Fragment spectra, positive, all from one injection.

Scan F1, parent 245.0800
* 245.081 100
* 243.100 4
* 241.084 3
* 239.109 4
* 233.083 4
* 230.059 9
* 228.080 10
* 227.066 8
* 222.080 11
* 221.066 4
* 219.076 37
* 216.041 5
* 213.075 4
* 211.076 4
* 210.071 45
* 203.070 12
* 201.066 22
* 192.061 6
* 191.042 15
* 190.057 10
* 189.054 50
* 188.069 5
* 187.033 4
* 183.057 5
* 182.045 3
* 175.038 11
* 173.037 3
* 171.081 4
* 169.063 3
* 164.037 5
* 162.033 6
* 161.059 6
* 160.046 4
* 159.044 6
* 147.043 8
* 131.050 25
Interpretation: The ion is C14H13O4+. Elutes at 477 s.

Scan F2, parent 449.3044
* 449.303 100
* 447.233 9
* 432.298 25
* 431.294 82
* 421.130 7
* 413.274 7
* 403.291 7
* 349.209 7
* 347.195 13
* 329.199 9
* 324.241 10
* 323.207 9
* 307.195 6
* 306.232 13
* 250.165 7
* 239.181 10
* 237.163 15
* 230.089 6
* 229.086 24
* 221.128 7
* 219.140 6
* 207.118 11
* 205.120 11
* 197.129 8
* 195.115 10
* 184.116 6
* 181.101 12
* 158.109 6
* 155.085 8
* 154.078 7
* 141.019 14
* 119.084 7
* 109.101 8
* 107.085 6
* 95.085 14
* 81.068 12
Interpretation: Ion formula probably C30H41O3+. Elutes at 489 s.
Annotated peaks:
- 95.085 = C7H11+
- 107.085 = C8H11+
- 109.101 = C8H13+
- 155.085 = C12H11+
- 181.101 = C14H13+
- 195.115 = C15H15+
- 205.120 = C13H17O2+
- 229.086 = C14H13O3+
- 237.163 = C18H21+
- 306.232 = C23H30+•
- 431.294 = C30H39O2+ (loss of H2O)
- 449.303 = C30H41O3+ (precursor)

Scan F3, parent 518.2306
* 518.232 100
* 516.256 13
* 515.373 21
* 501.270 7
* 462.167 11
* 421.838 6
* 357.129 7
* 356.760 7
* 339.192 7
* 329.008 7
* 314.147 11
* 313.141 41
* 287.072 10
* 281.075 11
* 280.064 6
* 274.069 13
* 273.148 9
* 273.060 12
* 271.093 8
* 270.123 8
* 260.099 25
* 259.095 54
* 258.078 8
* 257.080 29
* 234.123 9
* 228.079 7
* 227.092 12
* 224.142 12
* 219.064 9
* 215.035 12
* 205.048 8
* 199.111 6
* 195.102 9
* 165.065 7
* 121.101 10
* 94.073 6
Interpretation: Losses from the precursor: C4H8 to 462.167. Low-mass fragments fit 121.101 C9H13+. Tentative formulas, best first: C26H36N3O6S+ (90% of fragment height). Elutes at 539 s.

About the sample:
Source: Citrus sinensis
Mass spectrometer: maXis 4G
Study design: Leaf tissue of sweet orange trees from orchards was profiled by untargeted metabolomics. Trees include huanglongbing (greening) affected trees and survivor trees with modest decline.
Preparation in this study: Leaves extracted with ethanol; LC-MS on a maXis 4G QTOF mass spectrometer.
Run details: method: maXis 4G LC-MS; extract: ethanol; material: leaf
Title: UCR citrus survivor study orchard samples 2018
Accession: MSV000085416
